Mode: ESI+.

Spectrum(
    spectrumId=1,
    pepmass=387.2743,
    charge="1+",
    msms=[(81.070,67,"C6H9+"),(93.070,58,"C7H9+"),(95.086,89,"C7H11+"),(107.086,65,"C8H11+"),(109.101,46,"C8H13+"),(119.086,57,"C9H11+"),(121.101,59,"C9H13+"),(135.080,50,"C9H11O+"),(277.217,100,"C18H29O2+"),(369.169,53)]
)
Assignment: Ion formula probably C21H39O6+. tR 8.5 min.

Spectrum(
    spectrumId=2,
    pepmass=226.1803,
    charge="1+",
    msms=[(75.027,89),(81.070,28,"C6H9+"),(83.086,26,"C6H11+"),(91.054,85,"C7H7+"),(95.085,26,"C7H11+"),(107.086,24,"C8H11+"),(121.101,21,"C9H13+"),(163.148,41,"C12H19+ (CH5NO2 lost)"),(180.175,77,"C12H22N+ (CH2O2 lost)"),(226.181,100,"C13H24NO2+ precursor")]
)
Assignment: The ion is C13H24NO2+. tR 9.2 min.
Ranked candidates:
  0.07 13-amino-13-oxotridecanoic acid, NC(=O)CCCCCCCCCCCC(=O)O as [M+H-H2O]+ (in silico)
  0.04 12-cyanododecanoic acid, N#CCCCCCCCCCCCC(=O)O as [M+H]+
  0.89 not listed

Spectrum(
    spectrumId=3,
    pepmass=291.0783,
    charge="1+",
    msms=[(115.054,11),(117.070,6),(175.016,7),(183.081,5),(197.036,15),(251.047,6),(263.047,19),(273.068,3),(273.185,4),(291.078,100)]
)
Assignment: Likely metal adduct ion. tR 9.5 min.

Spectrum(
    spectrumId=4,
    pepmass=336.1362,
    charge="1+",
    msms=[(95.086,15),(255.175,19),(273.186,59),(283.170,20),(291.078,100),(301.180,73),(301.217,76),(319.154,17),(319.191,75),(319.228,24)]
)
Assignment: Losses from the precursor: C2H7N to 291.078. By mass alone: 95.086 C7H11+. No confident formula. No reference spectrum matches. tR 9.5 min.

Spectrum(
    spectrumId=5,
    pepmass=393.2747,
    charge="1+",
    msms=[(81.070,15,"C6H9+"),(95.049,15,"C6H7O+"),(95.086,21,"C7H11+"),(107.086,16,"C8H11+"),(116.071,100,"C5H10NO2+"),(119.086,13,"C9H11+"),(121.101,14,"C9H13+"),(145.101,12,"C11H13+"),(250.217,23,"C16H28NO+"),(393.271,27,"C22H37N2O4+ precursor")]
)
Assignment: Ion formula probably C22H37N2O4+. tR 10.0 min.

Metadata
Source given for the study: environmental samples
Acquired on: Q Exactive
Study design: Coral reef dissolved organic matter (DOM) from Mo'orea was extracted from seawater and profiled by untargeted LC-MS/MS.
Setting: coral reef, Mo'orea
Method: Q Exactive LC-MS/MS, PPL extract
Material: seawater DOM (PPL extract)
Data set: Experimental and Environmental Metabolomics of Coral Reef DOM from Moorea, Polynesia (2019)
